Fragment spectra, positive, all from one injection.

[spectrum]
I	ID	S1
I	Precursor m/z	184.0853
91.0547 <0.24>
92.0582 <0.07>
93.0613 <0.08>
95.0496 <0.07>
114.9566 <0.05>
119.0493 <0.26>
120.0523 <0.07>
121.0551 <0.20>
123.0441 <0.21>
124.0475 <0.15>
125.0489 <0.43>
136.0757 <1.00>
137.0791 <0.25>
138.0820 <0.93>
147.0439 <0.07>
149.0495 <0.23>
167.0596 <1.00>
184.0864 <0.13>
Precursor loses NH3 to 167.0596, H2O + NH3 to 149.0495. Low-mass fragments fit 136.0757 C8H10NO+, 123.0441 C7H7O2+, 91.0547 C7H7+. Often a marker: 136.0757 (tyrosine immonium), 91.0547 (benzyl or tropylium); isomers are possible. No formula scored well. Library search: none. Eluted at 95 s.

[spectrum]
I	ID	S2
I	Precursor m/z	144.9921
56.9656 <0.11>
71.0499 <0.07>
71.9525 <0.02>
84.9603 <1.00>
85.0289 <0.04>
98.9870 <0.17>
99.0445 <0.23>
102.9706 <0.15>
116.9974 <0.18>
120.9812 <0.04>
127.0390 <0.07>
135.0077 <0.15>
Reads as inorganic or metal-containing ion. A better scan would help confirm this. Confidence 0.78. Eluted at 55 s.

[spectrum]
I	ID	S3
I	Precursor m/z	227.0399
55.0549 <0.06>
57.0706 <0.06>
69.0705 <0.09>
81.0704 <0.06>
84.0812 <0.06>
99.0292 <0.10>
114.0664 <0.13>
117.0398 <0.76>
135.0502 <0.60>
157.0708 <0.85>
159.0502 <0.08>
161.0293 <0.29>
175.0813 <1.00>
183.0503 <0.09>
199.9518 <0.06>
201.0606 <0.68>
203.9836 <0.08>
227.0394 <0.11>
Low-mass fragments fit 69.0705 C5H9+, 57.0706 C4H9+, 55.0549 C4H7+. No formula scored well. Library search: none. Eluted at 99 s.

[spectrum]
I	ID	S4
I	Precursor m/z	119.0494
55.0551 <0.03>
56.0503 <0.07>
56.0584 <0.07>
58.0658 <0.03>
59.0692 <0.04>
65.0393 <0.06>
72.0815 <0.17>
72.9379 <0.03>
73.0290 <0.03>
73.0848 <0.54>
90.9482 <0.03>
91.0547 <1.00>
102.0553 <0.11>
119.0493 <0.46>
Best ion formula, uncertain: C8H7O+. This spectrum alone may not be enough to confirm it. Confidence 0.58. Eluted at 92 s.
Chance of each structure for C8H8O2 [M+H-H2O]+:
- Phenylacetic acid, O=C(O)Cc1ccccc1: 0.30
- none of these: 0.70
Assigned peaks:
- 65.0393: C5H5+ (loss of C3H2O)
- 91.0547: C7H7+ (loss of CO)
- 119.0493: precursor

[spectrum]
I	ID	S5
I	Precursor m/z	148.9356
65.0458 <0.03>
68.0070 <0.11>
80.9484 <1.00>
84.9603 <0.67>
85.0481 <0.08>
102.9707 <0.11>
Reads as inorganic or metal-containing ion. Confidence 0.80. Eluted at 49 s.

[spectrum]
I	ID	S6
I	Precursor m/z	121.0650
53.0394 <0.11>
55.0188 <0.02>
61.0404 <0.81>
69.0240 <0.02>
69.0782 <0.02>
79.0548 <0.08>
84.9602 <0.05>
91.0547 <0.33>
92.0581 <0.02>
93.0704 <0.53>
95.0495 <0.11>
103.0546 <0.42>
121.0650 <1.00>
Ion formula C8H9O+; adduct and structure open. Confidence 1.00. Eluted at 93 s.
Assigned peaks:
- 53.0394: C4H5+ (loss of C4H4O)
- 79.0548: C6H7+ (loss of C2H2O)
- 91.0547: C7H7+ (loss of CH2O)
- 93.0704: C7H9+ (loss of CO)
- 95.0495: C6H7O+ (loss of C2H2)
- 103.0546: C8H7+ (loss of H2O)
- 121.0650: precursor

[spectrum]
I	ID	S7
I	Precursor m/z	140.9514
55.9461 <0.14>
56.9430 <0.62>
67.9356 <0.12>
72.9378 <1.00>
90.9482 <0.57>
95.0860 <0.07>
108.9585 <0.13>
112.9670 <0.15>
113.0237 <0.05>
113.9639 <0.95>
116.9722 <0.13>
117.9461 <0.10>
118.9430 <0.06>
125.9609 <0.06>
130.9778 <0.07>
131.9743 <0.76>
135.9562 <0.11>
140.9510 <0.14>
Reads as inorganic or metal-containing ion. Confidence 0.80. Eluted at 4 s.

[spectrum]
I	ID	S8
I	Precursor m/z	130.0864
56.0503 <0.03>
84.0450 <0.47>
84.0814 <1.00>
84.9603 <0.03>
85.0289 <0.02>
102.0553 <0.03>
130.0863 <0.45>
[M+H]+ of C6H11NO2; best candidate, uncertain: Pipecolic acid, O=C(O)C1CCCCN1. Confidence 0.70. Eluted at 59 s.
Chance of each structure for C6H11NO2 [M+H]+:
- Pipecolic acid, O=C(O)C1CCCCN1: 0.70
- none of these: 0.30
Assigned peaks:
- 84.0450: C4H6NO+ (loss of C2H6O)
- 84.0814: C5H10N+ (loss of CH2O2)
- 130.0863: precursor

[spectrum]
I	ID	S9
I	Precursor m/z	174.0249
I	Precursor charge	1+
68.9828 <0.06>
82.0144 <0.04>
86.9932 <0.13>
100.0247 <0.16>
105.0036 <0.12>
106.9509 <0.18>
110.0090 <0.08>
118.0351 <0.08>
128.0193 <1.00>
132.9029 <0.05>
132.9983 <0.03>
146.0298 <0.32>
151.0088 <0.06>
Likely magnesium adduct ion: MgC4H8NO5+. Confidence 0.90. Eluted at 46 s.

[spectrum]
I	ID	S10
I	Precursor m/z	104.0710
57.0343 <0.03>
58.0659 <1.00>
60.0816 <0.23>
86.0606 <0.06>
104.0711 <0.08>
[M+H]+ of C4H9NO2; best candidate, uncertain: 3-aminoisobutanoic acid, CC(CN)C(=O)O. Confidence 0.69. Eluted at 55 s.
Chance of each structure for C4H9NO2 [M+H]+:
- 3-aminoisobutanoic acid, CC(CN)C(=O)O: 0.69
- none of these: 0.31
Assigned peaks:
- 58.0659: C3H8N+ (loss of CH2O2)
- 60.0816: C3H10N+ (loss of CO2)
- 86.0606: C4H8NO+ (loss of H2O)
- 104.0711: precursor

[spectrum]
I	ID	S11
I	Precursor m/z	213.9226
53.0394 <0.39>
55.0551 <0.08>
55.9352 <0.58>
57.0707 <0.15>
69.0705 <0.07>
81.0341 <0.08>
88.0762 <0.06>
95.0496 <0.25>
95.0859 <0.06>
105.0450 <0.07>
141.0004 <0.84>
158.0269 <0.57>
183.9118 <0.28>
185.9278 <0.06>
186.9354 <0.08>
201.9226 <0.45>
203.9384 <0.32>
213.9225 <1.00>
Reads as inorganic or metal-containing ion. A better scan would help confirm this. Confidence 0.78. Eluted at 32 s.

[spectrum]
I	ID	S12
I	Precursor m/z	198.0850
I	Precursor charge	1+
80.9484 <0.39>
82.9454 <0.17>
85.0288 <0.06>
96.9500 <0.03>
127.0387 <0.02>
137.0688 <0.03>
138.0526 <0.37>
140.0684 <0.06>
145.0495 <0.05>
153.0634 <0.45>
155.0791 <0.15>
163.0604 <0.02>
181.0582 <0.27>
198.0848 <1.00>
[M+Na]+ of C6H13N3O3; best candidate, uncertain: Citrulline, NC(=O)NCCCC(N)C(=O)O. Class: Carboxylic acids and derivatives. Confidence 0.64. Eluted at 53 s.
Chance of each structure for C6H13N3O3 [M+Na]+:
- Citrulline, NC(=O)NCCCC(N)C(=O)O: 0.64
- none of these: 0.36
Assigned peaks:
- 85.0288: C4H5O2+
- 137.0688: C5H10N2NaO+ (loss of CH3NO2)
- 138.0526: C5H9NNaO2+ (loss of CH4N2O)
- 140.0684: C5H11NNaO2+ (loss of CH2N2O)
- 153.0634: C5H10N2NaO2+ (loss of CH3NO)
- 155.0791: C5H12N2NaO2+ (loss of HNCO)
- 181.0582: C6H10N2NaO3+ (loss of NH3)
- 198.0848: precursor

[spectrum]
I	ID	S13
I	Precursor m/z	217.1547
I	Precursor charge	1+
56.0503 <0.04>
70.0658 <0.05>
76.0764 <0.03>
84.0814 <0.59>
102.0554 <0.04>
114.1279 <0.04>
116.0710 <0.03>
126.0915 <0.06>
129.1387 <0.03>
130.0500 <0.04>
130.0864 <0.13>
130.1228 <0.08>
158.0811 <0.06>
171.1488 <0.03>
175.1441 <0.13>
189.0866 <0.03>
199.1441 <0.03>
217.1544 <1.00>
[M+H]+ of C10H20N2O3; best candidate, uncertain: N2-acetyl,N6,N6-dimethyllysine, CC(=O)NC(CCCCN(C)C)C(=O)O. Class: Carboxylic acids and derivatives. Confidence 0.67. Eluted at 78 s.
Chance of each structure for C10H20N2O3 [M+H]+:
- N2-acetyl,N6,N6-dimethyllysine, CC(=O)NC(CCCCN(C)C)C(=O)O: 0.67
- none of these: 0.33
Assigned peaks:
- 56.0503: C3H6N+
- 70.0658: C4H8N+
- 76.0764: C3H10NO+
- 84.0814: C5H10N+
- 102.0554: C4H8NO2+
- 114.1279: C7H16N+
- 116.0710: C5H10NO2+
- 126.0915: C7H12NO+ (loss of C3H9NO2)
- 129.1387: C7H17N2+ (loss of C3H4O3)
- 130.0500: C5H8NO3+ (loss of C5H13N)
- 130.0864: C6H12NO2+ (loss of C4H9NO)
- 130.1228: C7H16NO+ (loss of C3H5NO2)
- 158.0811: C7H12NO3+ (loss of C3H9N)
- 171.1488: C9H19N2O+ (loss of CH2O2)
- 175.1441: C8H19N2O2+ (loss of C2H2O)
- 199.1441: C10H19N2O2+ (loss of H2O)
- 217.1544: precursor

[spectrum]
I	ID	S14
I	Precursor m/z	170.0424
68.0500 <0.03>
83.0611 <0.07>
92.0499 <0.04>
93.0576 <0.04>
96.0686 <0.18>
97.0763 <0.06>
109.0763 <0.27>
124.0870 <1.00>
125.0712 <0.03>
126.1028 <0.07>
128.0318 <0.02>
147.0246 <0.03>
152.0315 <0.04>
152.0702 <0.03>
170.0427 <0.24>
Best ion formula, uncertain: C5H9NNaO4+. Some main peaks are unassigned, so the spectrum may be mixed. Eluted at 70 s.

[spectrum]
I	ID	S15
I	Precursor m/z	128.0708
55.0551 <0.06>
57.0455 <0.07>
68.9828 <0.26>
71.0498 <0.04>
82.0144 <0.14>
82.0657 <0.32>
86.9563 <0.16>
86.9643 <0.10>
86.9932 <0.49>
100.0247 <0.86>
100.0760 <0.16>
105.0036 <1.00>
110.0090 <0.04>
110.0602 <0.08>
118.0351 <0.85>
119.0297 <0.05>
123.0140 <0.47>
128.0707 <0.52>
Best ion formula, uncertain: C6H10NO2+. Some main peaks are unassigned, so the spectrum may be mixed. Eluted at 41 s.

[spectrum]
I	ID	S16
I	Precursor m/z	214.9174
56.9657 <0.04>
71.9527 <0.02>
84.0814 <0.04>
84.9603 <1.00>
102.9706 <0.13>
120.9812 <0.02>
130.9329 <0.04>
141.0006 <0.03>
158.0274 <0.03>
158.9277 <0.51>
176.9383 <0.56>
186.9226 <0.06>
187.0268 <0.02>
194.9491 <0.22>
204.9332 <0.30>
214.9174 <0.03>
Reads as inorganic or metal-containing ion. Confidence 0.80. Eluted at 44 s.

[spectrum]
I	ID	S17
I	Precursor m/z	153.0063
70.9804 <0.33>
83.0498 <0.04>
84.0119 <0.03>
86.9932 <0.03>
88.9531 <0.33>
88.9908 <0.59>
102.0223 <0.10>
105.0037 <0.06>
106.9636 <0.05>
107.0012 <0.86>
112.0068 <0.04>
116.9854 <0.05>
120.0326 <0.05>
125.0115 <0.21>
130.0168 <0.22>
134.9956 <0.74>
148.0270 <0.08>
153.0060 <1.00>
Precursor loses H2O to 134.9956, CO to 125.0115, CH2O2 to 107.0012, CH2O2 + H2O to 88.9908. Candidate ion formulas, none certain: C3H6ClN2O3+, score 0.18. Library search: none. Eluted at 44 s.

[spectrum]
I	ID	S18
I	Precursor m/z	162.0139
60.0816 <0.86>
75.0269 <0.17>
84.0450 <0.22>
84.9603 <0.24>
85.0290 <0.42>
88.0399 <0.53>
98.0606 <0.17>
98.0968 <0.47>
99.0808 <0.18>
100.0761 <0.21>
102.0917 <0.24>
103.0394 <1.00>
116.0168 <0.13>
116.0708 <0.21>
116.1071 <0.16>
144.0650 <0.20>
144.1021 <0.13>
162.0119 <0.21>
No formula scored well. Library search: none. Eluted at 77 s.

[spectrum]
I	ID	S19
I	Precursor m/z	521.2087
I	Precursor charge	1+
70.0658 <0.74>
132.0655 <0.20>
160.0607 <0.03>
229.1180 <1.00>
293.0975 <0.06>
Low-mass fragments fit 132.0655 C5H10NO3+, 70.0658 C4H8N+. Often a marker: 70.0658 (proline immonium); isomers are possible. No formula scored well. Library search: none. Eluted at 69 s.

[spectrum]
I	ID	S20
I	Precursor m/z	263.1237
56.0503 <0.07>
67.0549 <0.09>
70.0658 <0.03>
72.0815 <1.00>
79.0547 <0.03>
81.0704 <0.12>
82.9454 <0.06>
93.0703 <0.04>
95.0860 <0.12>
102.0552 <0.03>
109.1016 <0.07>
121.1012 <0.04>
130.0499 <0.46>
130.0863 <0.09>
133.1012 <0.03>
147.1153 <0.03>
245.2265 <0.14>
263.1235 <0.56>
Likely formula C10H18N2O6 ([M+H]+, ion C10H19N2O6+). Class: Carboxylic acids and derivatives. Confidence 0.87. Eluted at 75 s.
Chance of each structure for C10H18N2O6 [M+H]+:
- CN(C)CCN(CC(=O)O)C(CC(=O)O)C(=O)O (in silico): 0.17
- none of these: 0.83
Assigned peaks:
- 56.0503: C3H6N+
- 67.0549: C5H7+
- 72.0815: C4H10N+
- 81.0704: C6H9+
- 95.0860: C7H11+
- 109.1016: C8H13+
- 130.0499: C5H8NO3+
- 130.0863: C6H12NO2+
- 263.1235: precursor

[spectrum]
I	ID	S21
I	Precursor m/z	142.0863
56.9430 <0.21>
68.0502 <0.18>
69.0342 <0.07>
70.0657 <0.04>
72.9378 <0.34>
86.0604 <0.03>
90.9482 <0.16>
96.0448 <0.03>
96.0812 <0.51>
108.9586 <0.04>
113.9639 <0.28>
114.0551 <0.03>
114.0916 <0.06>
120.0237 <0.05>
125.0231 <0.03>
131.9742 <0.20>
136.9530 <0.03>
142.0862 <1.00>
Best ion formula, uncertain: C7H12NO2+. Eluted at 90 s.

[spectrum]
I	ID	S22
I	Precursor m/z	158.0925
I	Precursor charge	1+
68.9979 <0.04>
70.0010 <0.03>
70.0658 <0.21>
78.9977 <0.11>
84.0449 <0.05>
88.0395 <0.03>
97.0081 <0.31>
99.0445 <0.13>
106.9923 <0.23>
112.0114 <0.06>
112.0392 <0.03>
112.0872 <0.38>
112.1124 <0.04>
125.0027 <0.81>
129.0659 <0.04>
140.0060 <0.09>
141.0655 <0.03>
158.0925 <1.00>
Likely formula C6H11N3O2 ([M+H]+, ion C6H12N3O2+). Eluted at 83 s.

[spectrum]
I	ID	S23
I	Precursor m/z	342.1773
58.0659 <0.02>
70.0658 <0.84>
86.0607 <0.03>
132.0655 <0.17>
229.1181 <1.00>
Best ion formula, uncertain: C14H24N5O5+. Confidence 0.57. Eluted at 69 s.
Assigned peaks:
- 70.0658: C4H8N+
- 132.0655: C5H10NO3+
- 229.1181: C10H17N2O4+

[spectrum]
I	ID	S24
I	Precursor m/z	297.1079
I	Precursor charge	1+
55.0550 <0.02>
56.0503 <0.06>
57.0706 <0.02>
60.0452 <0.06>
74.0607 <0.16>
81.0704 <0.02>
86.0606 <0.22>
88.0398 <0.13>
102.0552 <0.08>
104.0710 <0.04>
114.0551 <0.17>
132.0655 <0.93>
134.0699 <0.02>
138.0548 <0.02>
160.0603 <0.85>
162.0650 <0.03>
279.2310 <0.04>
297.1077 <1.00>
Best ion formula, uncertain: C13H17N2O6+. This spectrum alone may not be enough to confirm it. Confidence 0.71. Eluted at 68 s.
Assigned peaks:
- 56.0503: C3H6N+
- 60.0452: C2H6NO+
- 74.0607: C3H8NO+
- 86.0606: C4H8NO+
- 88.0398: C3H6NO2+
- 102.0552: C4H8NO2+
- 114.0551: C5H8NO2+
- 132.0655: C5H10NO3+
- 160.0603: C6H10NO4+
- 297.1077: precursor

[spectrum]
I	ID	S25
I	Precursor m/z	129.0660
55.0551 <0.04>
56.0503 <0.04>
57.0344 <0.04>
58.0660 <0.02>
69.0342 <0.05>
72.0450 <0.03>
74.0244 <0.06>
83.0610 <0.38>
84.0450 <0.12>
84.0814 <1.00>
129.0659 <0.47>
Ion formula C5H9N2O2+; adduct and structure open. Eluted at 77 s.

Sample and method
Source: Homo sapiens
Study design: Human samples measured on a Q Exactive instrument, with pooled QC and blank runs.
Method: Q Exactive
Dataset: data grenoble-08-06-2020-blabla
